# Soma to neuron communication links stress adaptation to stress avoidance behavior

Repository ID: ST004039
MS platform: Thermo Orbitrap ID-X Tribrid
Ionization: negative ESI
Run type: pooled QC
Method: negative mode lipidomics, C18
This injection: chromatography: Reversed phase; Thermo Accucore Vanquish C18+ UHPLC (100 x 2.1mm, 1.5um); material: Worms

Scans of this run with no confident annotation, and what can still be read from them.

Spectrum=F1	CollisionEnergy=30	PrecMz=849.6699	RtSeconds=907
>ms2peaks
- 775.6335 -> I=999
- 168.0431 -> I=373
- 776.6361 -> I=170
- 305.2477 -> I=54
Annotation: Probably SM 39:0;O3, C44H91N2O7P, as [M+CH3COO]-.
Annotated peaks: m/z 168.0431 C4H11NO4P- | m/z 305.2477 C20H33O2- | m/z 775.6335 C43H88N2O7P- (C3H6O2 lost)

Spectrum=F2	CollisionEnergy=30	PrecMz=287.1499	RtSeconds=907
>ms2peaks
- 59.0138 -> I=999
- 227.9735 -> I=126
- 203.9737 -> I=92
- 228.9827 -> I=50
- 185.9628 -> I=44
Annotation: Tentative composition C14H23O6-. The spectrum may be mixed.
Annotated peaks: m/z 59.0138 C2H3O2-

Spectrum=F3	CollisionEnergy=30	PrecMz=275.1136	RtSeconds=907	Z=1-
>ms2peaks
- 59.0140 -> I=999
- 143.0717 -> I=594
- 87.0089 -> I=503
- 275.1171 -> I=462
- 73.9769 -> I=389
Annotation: Tentative composition C12H19O7-. The spectrum may be mixed.
Annotated peaks: m/z 59.0140 C2H3O2- | m/z 87.0089 C3H3O3- | m/z 143.0717 C7H11O3-

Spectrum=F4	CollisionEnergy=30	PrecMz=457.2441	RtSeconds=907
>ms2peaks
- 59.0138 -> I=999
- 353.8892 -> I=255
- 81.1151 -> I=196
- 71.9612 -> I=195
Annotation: Tentative composition C23H37O9-. This ion alone may not settle the call. The spectrum may be mixed.
Annotated peaks: m/z 59.0138 C2H3O2-

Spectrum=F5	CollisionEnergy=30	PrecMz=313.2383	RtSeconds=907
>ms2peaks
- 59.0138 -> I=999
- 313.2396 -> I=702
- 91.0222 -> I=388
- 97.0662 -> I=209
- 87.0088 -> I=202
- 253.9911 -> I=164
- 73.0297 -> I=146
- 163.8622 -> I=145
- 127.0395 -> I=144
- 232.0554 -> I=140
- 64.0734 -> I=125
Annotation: Tentative composition C18H33O4-. The spectrum may be mixed.
Annotated peaks: m/z 59.0138 C2H3O2- | m/z 73.0297 C3H5O2- | m/z 87.0088 C3H3O3- | m/z 97.0662 C6H9O- | m/z 127.0395 C6H7O3- | m/z 313.2396 C18H33O4- (precursor)

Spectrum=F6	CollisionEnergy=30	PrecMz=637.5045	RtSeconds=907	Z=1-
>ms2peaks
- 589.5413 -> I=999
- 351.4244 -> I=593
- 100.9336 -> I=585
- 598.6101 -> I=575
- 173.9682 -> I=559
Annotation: Likely inorganic or metal-containing ion.

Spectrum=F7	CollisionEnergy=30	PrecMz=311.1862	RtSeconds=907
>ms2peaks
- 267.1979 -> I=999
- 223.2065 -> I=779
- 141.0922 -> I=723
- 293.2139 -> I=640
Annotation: Ion C17H27O5-, likely [M-H]- of C17H28O5; structure open. The spectrum may be mixed.

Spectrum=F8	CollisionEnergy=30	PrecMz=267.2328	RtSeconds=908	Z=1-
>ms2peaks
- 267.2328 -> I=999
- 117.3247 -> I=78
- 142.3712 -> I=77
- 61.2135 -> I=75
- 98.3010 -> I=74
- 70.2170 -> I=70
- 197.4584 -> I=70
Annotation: Tentative composition C17H31O2-. This ion alone may not settle the call.

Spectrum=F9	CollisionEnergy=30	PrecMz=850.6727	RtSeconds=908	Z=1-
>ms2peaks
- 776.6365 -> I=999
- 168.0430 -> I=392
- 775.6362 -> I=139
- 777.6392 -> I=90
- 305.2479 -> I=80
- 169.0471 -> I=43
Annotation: Tentative composition C46H94N2O9P-. The selected precursor is its M+1 isotope peak.

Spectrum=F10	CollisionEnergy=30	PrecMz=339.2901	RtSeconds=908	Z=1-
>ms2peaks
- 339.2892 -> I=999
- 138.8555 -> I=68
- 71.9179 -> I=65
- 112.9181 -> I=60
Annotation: Tentative composition C21H39O3-.

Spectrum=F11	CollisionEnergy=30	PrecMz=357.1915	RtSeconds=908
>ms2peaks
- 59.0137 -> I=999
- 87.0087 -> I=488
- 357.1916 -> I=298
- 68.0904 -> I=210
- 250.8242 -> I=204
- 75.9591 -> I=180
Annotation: Tentative composition C18H29O7-. The spectrum may be mixed.
Annotated peaks: m/z 59.0137 C2H3O2- | m/z 87.0087 C3H3O3- | m/z 357.1916 C18H29O7- (precursor)

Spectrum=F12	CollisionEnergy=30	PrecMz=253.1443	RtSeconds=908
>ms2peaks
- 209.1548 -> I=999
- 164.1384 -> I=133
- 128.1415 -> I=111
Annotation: Ion C14H21O4-, likely [M-H]- of C14H22O4; structure open. The spectrum may be mixed.
Ranked candidates for C14H22O4 [M-H]-: C=C1C(=O)OC(CCCCCCCC)C1C(=O)O (0.26) | 4-methyl-2-octyl-5-oxo-2H-furan-3-carboxylic acid, CCCCCCCCC1OC(=O)C(C)=C1C(=O)O (0.04) | none of these (0.70)
Annotated peaks: m/z 209.1548 C13H21O2- (CO2 lost)

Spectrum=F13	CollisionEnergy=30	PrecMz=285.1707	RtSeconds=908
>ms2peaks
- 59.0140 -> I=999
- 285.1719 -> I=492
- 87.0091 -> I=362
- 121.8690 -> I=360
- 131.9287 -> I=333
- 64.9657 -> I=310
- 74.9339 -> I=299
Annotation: Tentative composition C15H25O5-. This scan alone may not settle the call. The spectrum may be mixed.
Annotated peaks: m/z 59.0140 C2H3O2- | m/z 87.0091 C3H3O3- | m/z 285.1719 C15H25O5- (precursor)

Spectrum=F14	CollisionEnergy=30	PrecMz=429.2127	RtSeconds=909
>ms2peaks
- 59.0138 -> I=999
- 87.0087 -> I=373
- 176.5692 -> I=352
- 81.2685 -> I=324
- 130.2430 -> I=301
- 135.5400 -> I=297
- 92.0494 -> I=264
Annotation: Tentative composition C21H33O9-. Some main peaks are unassigned, so the spectrum may be mixed. The spectrum may be mixed.

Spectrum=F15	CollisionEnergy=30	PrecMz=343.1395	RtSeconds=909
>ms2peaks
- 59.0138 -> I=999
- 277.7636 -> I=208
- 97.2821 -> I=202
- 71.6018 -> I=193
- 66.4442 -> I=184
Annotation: Composition C16H23O8-; not identified further. This scan alone may not settle the call. The spectrum may be mixed.
Annotated peaks: m/z 59.0138 C2H3O2-
